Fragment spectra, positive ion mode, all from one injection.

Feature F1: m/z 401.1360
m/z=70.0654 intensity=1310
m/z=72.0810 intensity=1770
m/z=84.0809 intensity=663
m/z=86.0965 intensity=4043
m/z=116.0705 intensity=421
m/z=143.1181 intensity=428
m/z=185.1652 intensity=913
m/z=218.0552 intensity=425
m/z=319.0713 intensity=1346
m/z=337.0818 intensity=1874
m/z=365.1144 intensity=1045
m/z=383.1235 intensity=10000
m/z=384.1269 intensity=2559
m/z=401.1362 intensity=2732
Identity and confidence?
Mass differences fit 2 H2O to 365.1144. Small ions: 86.0965 C5H12N+, 84.0809 C5H10N+, 72.0810 C4H10N+, 70.0654 C4H8N+. Often a marker: 86.0965 (leucine or isoleucine immonium); isomers are possible. No confident formula. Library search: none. It comes off at 161 s.

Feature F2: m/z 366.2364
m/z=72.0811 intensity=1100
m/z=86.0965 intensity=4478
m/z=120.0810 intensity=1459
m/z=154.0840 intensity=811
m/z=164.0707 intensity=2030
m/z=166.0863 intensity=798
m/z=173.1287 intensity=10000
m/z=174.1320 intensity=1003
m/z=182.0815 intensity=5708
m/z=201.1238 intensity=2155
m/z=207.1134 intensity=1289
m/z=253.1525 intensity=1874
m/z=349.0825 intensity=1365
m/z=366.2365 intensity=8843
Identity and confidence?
Ion C17H33N3NaO4+, likely [M+Na]+ of C17H33N3O4; structure open. It comes off at 163 s.
Annotated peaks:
  72.0811 C4H10N+
  86.0965 C5H12N+
  120.0810 C8H10N+
  154.0840 C6H13NNaO2+
  164.0707 C9H10NO2+
  166.0863 C9H12NO2+
  173.1287 C8H17N2O2+
  182.0815 C9H12NO3+
  201.1238 C9H17N2O3+
  253.1525 C11H22N2NaO3+
  366.2365 C17H33N3NaO4+ precursor

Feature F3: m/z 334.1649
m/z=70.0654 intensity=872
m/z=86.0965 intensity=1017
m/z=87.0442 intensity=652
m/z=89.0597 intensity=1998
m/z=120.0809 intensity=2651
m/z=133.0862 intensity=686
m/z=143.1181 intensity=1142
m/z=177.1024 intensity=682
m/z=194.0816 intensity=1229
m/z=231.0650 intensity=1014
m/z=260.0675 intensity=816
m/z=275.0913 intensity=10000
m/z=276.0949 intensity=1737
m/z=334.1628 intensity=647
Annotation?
Best ion formula, uncertain: C18H24NO5+. It comes off at 165 s.
Annotated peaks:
  70.0654 C4H8N+
  86.0965 C5H12N+
  87.0442 C4H7O2+
  120.0809 C8H10N+
  194.0816 C10H12NO3+
  231.0650 C13H11O4+
  275.0913 C15H15O5+ (loss of C3H9N)
  334.1628 C18H24NO5+ precursor

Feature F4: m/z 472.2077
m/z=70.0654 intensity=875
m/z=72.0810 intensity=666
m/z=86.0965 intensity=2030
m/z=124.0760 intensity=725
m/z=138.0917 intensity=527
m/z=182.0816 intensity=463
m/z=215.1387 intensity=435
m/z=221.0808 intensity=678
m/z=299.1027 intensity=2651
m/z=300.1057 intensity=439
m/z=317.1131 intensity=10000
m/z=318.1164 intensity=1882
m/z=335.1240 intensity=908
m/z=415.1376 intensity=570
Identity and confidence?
Best ion formula, uncertain: C24H30N3O7+. It comes off at 166 s.
Annotated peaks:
  70.0654 C4H8N+
  72.0810 C4H10N+
  86.0965 C5H12N+
  124.0760 C7H10NO+
  138.0917 C8H12NO+
  182.0816 C9H12NO3+
  215.1387 C10H19N2O3+
  221.0808 C12H13O4+
  299.1027 C16H15N2O4+
  317.1131 C16H17N2O5+
  335.1240 C16H19N2O6+

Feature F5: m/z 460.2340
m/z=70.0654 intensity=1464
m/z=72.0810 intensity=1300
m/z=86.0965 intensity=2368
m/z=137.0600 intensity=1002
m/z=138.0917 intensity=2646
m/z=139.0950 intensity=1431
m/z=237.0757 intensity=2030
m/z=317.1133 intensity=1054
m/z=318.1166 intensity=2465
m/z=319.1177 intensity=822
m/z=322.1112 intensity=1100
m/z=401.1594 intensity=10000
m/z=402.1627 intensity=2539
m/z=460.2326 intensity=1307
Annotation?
Small ions: 138.0917 C8H12NO+, 137.0600 C8H9O2+, 86.0965 C5H12N+, 72.0810 C4H10N+, 70.0654 C4H8N+. Often a marker: 86.0965 (leucine or isoleucine immonium); isomers are possible. Tentative formulas, best first: C25H34NO7+, score 0.10. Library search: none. It comes off at 169 s.

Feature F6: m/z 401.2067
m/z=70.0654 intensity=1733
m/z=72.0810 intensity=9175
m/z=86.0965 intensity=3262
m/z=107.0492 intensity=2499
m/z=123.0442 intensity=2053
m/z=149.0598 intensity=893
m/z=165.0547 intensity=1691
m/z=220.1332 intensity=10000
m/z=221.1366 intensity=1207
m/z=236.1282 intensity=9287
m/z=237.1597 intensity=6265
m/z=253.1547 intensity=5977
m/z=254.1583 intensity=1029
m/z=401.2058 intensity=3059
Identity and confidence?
Ion C22H29N2O5+, likely [M+H]+ of C22H28N2O5; structure open. It comes off at 170 s.
Chance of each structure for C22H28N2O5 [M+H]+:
  22% O=C(CCc1ccc(O)cc1)NCCCCNC(=O)CCc1ccc(O)c(O)c1 (in silico)
  78% something else
Annotated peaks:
  70.0654 C4H8N+
  72.0810 C4H10N+
  86.0965 C5H12N+
  107.0492 C7H7O+
  123.0442 C7H7O2+
  149.0598 C9H9O2+
  165.0547 C9H9O3+
  220.1332 C13H18NO2+
  236.1282 C13H18NO3+
  237.1597 C13H21N2O2+
  253.1547 C13H21N2O3+
  401.2058 C22H29N2O5+ precursor

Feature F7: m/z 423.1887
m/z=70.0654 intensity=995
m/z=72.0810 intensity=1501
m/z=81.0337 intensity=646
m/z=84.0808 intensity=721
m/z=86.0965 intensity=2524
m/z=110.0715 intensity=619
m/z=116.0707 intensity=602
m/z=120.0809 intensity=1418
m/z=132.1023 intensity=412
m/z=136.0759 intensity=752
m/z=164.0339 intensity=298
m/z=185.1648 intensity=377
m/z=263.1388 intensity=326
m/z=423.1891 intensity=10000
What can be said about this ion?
Ion C22H28N2NaO5+, likely [M+Na]+ of C22H28N2O5; structure open. Another ion of the same compound would help confirm this. It comes off at 170 s.
Annotated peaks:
  70.0654 C4H8N+
  72.0810 C4H10N+
  81.0337 C5H5O+
  84.0808 C5H10N+
  86.0965 C5H12N+
  116.0707 C5H10NO2+
  120.0809 C8H10N+
  132.1023 C6H14NO2+
  136.0759 C8H10NO+
  164.0339 C8H6NO3+
  185.1648 C10H21N2O+
  263.1388 C14H19N2O3+
  423.1891 C22H28N2NaO5+ precursor

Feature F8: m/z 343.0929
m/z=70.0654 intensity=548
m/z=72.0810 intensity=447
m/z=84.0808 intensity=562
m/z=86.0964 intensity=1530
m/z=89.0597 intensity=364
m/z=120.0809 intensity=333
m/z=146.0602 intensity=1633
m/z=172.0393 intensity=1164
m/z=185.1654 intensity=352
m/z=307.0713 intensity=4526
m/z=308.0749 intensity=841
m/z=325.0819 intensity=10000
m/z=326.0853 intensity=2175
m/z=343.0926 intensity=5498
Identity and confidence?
Ion C17H15N2O6+, likely [M+H]+ of C17H14N2O6; structure open. It comes off at 171 s.
Annotated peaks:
  70.0654 C4H8N+
  146.0602 C9H8NO+
  172.0393 C10H6NO2+
  307.0713 C17H11N2O4+ (loss of 2 H2O)
  325.0819 C17H13N2O5+ (loss of H2O)
  343.0926 C17H15N2O6+ precursor

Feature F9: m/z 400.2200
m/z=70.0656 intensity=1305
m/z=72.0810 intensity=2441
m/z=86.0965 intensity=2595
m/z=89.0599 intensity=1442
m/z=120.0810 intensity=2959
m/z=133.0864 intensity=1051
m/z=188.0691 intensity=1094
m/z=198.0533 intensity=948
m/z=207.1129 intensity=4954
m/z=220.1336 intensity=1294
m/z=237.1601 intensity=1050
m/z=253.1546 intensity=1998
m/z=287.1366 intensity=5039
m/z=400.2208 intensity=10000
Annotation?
Best ion formula, uncertain: C20H31N3NaO4+. Another ion of the same compound would help confirm this. It comes off at 173 s.
Annotated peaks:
  70.0656 C4H8N+
  72.0810 C4H10N+
  86.0965 C5H12N+
  120.0810 C8H10N+
  188.0691 C9H11NNaO2+
  198.0533 C10H9NNaO2+
  207.1129 C11H15N2O2+
  220.1336 C13H18NO2+
  237.1601 C13H21N2O2+
  253.1546 C13H21N2O3+
  287.1366 C14H20N2NaO3+
  400.2208 C20H31N3NaO4+ precursor

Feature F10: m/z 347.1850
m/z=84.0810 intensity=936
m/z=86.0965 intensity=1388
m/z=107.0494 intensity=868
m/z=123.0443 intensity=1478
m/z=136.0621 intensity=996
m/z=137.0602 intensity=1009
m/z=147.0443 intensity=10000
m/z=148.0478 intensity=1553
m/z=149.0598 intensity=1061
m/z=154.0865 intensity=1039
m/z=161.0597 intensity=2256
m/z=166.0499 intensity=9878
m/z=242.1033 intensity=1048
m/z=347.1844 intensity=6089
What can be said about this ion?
Small ions: 154.0865 C8H12NO2+, 137.0602 C8H9O2+, 136.0621 C5H6N5+, 123.0443 C7H7O2+, 107.0494 C7H7O+, 86.0965 C5H12N+, 84.0810 C5H10N+. No confident formula. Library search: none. It comes off at 180 s.

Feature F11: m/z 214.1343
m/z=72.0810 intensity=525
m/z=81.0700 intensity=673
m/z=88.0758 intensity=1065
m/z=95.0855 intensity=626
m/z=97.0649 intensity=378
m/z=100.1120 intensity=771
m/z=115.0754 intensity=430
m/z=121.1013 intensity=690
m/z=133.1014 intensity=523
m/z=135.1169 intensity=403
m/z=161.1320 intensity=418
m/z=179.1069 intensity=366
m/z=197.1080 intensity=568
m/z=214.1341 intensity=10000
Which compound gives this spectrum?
Best ion formula, uncertain: C13H16N3+. The call may need more than this one scan. It comes off at 180 s.

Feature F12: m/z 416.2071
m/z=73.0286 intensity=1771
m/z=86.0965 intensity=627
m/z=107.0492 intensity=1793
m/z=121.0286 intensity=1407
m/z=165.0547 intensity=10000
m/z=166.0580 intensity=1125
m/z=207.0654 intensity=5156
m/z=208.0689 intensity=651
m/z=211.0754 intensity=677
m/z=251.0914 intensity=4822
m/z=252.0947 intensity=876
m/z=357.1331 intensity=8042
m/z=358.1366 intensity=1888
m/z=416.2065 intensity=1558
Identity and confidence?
Best ion formula, uncertain: C23H30NO6+. It comes off at 180 s.
Annotated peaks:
  73.0286 C3H5O2+
  86.0965 C5H12N+
  107.0492 C7H7O+
  121.0286 C7H5O2+
  165.0547 C9H9O3+
  207.0654 C11H11O4+
  211.0754 C14H11O2+
  251.0914 C13H15O5+
  357.1331 C20H21O6+ (loss of C3H9N)
  416.2065 C23H30NO6+ precursor

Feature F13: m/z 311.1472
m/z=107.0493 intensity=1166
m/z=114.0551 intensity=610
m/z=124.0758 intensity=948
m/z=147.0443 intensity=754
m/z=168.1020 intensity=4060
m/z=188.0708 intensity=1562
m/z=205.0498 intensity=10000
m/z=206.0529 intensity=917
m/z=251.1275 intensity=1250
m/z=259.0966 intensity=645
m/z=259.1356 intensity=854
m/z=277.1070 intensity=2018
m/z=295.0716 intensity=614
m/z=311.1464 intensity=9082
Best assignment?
Ion formula C14H24NaO6+; adduct and structure open. Another ion of the same compound would help confirm this. Much of the strong signal is not assigned to this ion. It comes off at 181 s.

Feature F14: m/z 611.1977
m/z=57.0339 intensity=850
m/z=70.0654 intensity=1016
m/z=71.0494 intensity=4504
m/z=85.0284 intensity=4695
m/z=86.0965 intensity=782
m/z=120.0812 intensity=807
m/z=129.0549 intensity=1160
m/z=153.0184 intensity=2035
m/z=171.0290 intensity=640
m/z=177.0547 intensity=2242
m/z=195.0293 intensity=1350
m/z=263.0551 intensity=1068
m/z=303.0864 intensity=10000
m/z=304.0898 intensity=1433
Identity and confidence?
Small ions: 171.0290 C7H7O5+, 129.0549 C6H9O3+, 120.0812 C8H10N+, 86.0965 C5H12N+, 85.0284 C4H5O2+, 71.0494 C4H7O+, 70.0654 C4H8N+, 57.0339 C3H5O+. No confident formula. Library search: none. It comes off at 182 s.

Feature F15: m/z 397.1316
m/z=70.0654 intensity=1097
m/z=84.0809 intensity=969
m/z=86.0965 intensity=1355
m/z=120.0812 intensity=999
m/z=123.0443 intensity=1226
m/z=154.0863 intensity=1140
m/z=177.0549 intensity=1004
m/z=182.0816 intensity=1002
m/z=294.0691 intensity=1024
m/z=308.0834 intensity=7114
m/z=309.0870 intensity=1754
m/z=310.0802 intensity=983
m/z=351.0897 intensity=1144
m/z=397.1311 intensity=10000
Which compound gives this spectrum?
Best ion formula, uncertain: C22H22ClN2O3+. It comes off at 188 s.
Chance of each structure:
  5% CCOC(=O)N1CCC2(CC1)OC21c2ccc(Cl)cc2C=Cc2cccnc21 as [M+H]+ (in silico)
  4% CCOC(=O)N1C(O)CC(=C2c3ccc(Cl)cc3CCc3cccnc32)CC1O as [M+H-H2O]+
  3% CCOC(=O)N1CCC(=C2c3ccc(Cl)c(O)c3C=Cc3cccnc32)CC1 as [M+H]+ (in silico)
  88% something else
Annotated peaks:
  70.0654 C4H8N+
  84.0809 C5H10N+
  86.0965 C5H12N+
  120.0812 C8H10N+
  123.0443 C7H7O2+
  154.0863 C8H12NO2+
  177.0549 C10H9O3+
  182.0816 C9H12NO3+
  294.0691 C18H13ClNO+
  308.0834 C19H15ClNO+ (loss of C3H7NO2)
  351.0897 C20H16ClN2O2+ (loss of C2H6O)
  397.1311 C22H22ClN2O3+ precursor

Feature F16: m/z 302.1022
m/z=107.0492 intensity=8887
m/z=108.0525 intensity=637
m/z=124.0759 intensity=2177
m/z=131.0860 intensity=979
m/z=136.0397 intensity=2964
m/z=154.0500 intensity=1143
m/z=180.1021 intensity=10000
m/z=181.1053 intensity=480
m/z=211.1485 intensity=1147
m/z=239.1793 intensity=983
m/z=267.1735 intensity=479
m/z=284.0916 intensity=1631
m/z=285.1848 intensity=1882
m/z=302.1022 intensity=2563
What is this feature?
Ion C16H16NO5+, likely [M+H]+ of C16H15NO5; structure open. It comes off at 190 s.
Annotated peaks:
  107.0492 C7H7O+
  124.0759 C7H10NO+
  131.0860 C10H11+
  136.0397 C7H6NO2+
  154.0500 C7H8NO3+
  284.0916 C16H14NO4+ (loss of H2O)
  302.1022 C16H16NO5+ precursor

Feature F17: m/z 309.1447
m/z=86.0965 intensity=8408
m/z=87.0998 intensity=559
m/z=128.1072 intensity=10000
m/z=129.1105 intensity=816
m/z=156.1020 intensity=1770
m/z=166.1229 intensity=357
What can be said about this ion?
Tentative formulas, best first: C15H21N2O5+, score 0.57. If right, neutral C15H20N2O5, [M+H]+. If C15H21N2O5+: fragments: 156.1020 C8H14NO2+, 128.1072 C7H14NO+, 86.0965 C5H12N+. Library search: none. It comes off at 195 s.

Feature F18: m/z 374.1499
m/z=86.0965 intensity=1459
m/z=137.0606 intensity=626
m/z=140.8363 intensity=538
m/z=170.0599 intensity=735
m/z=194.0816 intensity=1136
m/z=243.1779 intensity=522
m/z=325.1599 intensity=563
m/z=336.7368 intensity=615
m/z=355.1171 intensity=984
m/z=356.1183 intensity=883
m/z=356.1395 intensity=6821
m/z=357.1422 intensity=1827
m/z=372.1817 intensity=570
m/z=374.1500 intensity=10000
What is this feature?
Ion C22H20N3O3+, likely [M+H]+ of C22H19N3O3; structure open. It comes off at 198 s.
Annotated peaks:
  137.0606 C8H9O2+
  170.0599 C11H8NO+
  194.0816 C10H12NO3+
  356.1395 C22H18N3O2+ (loss of H2O)
  374.1500 C22H20N3O3+ precursor

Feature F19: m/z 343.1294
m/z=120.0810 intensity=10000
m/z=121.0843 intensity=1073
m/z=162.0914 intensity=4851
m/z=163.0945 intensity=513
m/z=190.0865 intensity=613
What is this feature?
Tentative formulas, best first: C18H19N2O5+, score 0.59. If right, neutral C18H18N2O5, [M+H]+. If C18H19N2O5+: fragments: 190.0865 C11H12NO2+, 162.0914 C10H12NO+, 120.0810 C8H10N+. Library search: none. It comes off at 200 s.

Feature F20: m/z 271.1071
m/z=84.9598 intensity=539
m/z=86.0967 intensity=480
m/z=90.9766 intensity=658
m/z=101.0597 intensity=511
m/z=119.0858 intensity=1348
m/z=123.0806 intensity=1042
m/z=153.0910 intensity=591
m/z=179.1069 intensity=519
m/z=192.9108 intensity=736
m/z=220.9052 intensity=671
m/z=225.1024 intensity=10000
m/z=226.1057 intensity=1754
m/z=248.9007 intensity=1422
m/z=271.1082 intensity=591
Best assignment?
Best ion formula, uncertain: C15H15N2O3+. It comes off at 201 s.
Chance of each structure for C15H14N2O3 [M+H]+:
  5% 3-phenyl-2-(pyridine-3-carbonylamino)propanoic acid, O=C(NC(Cc1ccccc1)C(=O)O)c1cccnc1
  4% 2-[4-(pyridine-3-carbonylamino)phenyl]propanoic acid, CC(C(=O)O)c1ccc(NC(=O)c2cccnc2)cc1
  3% 3-phenyl-2-(pyridine-2-carbonylamino)propanoic acid, O=C(NC(Cc1ccccc1)C(=O)O)c1ccccn1
  88% something else
Annotated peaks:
  101.0597 C5H9O2+
  119.0858 C9H11+
  123.0806 C8H11O+
  225.1024 C14H13N2O+ (loss of CH2O2)
  271.1082 C15H15N2O3+ precursor

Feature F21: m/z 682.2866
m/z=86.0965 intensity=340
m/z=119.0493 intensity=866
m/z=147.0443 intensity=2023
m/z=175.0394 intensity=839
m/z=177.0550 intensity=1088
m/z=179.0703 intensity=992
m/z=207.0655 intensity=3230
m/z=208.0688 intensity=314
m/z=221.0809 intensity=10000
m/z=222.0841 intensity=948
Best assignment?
Best ion formula, uncertain: C36H44NO12+. Another ion of the same compound would help confirm this. It comes off at 202 s.
Annotated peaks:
  119.0493 C8H7O+
  147.0443 C9H7O2+
  175.0394 C10H7O3+
  177.0550 C10H9O3+
  179.0703 C10H11O3+
  207.0655 C11H11O4+
  221.0809 C12H13O4+

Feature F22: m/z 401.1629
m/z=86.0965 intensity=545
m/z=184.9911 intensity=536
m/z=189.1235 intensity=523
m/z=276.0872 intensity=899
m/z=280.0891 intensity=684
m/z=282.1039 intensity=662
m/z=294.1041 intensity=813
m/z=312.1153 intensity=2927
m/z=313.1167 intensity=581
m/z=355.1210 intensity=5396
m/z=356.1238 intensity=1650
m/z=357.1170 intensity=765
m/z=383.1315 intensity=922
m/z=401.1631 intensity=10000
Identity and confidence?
Mass differences fit C2H6O to 355.1210. Small ions: 86.0965 C5H12N+. No confident formula. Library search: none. It comes off at 204 s.

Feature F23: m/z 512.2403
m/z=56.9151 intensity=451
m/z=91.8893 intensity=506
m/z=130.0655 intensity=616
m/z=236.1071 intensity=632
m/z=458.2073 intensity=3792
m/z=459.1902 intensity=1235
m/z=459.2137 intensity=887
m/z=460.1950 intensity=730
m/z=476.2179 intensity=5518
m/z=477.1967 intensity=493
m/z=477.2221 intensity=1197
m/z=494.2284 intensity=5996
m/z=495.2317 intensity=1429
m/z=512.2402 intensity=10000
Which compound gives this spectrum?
Small ions: 130.0655 C9H8N+. Tentative formulas, best first: C27H34N3O7+, score 0.12. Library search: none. It comes off at 205 s.

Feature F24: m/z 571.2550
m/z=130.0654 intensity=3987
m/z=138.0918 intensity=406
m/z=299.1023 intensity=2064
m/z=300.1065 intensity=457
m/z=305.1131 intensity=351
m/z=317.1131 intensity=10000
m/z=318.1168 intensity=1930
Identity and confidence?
Ion C32H35N4O6+, likely [M+H]+ of C32H34N4O6; structure open. It comes off at 205 s.
Annotated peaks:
  130.0654 C9H8N+
  138.0918 C8H12NO+
  299.1023 C16H15N2O4+
  317.1131 C16H17N2O5+

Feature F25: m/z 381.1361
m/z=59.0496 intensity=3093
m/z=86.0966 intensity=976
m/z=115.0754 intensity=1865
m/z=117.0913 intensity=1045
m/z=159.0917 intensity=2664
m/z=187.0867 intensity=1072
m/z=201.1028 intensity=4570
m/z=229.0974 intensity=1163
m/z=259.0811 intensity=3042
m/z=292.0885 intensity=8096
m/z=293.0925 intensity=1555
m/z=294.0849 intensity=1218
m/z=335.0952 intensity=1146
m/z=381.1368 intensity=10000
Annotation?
Mass differences fit C2H6O to 335.0952. Small ions: 159.0917 C10H11N2+, 117.0913 C6H13O2+, 115.0754 C6H11O2+, 86.0966 C5H12N+, 59.0496 C3H7O+. Often a marker: 159.0917 (tryptophan immonium); isomers are possible. No confident formula. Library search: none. It comes off at 206 s.

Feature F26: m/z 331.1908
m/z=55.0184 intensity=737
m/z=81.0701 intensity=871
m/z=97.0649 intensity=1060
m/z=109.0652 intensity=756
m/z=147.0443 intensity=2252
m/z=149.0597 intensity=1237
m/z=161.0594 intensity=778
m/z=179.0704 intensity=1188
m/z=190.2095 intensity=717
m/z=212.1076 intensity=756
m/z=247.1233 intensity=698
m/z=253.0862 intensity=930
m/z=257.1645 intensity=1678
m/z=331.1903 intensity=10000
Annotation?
Best ion formula, uncertain: C20H27O4+. It comes off at 210 s.
Annotated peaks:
  55.0184 C3H3O+
  81.0701 C6H9+
  97.0649 C6H9O+
  109.0652 C7H9O+
  147.0443 C9H7O2+
  149.0597 C9H9O2+
  161.0594 C10H9O2+
  179.0704 C10H11O3+
  331.1903 C20H27O4+ precursor

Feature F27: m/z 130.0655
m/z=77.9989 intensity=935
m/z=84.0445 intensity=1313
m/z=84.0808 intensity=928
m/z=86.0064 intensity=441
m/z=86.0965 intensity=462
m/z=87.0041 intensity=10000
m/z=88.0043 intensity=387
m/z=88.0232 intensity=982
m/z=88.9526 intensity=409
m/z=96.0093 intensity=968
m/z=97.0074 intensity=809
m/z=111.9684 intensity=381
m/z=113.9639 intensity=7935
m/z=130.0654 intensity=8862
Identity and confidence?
Best ion formula, uncertain: C9H8N+. May be an in-source fragment. Much of the strong signal is not assigned to this ion. It comes off at 211 s.

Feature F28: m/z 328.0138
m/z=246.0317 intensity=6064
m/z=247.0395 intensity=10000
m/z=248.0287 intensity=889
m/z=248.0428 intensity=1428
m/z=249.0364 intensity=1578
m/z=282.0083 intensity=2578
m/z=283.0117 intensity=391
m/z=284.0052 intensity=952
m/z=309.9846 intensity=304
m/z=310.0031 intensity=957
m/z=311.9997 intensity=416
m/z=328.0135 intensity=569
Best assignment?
[M+H]+ of C14H11Cl2NO4, probably 4',5-dihydroxydiclofenac, O=C(O)Cc1cc(O)ccc1Nc1c(Cl)cc(O)cc1Cl. It comes off at 214 s.
Chance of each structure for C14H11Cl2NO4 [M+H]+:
  71% 4',5-dihydroxydiclofenac, O=C(O)Cc1cc(O)ccc1Nc1c(Cl)cc(O)cc1Cl
  29% something else
Annotated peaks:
  246.0317 C13H9ClNO2+ (loss of CH3ClO2)
  247.0395 C13H10ClNO2+•
  282.0083 C13H10Cl2NO2+ (loss of CH2O2)
  310.0031 C14H10Cl2NO3+ (loss of H2O)
  328.0135 C14H12Cl2NO4+ precursor

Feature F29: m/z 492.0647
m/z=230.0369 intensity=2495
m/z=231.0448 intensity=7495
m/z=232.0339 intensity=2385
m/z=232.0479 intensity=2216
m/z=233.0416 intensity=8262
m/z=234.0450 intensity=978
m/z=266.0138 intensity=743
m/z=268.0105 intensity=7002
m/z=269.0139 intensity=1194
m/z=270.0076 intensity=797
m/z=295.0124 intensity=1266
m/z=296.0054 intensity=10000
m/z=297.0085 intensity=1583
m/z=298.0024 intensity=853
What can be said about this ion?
No confident formula. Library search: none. It comes off at 215 s.
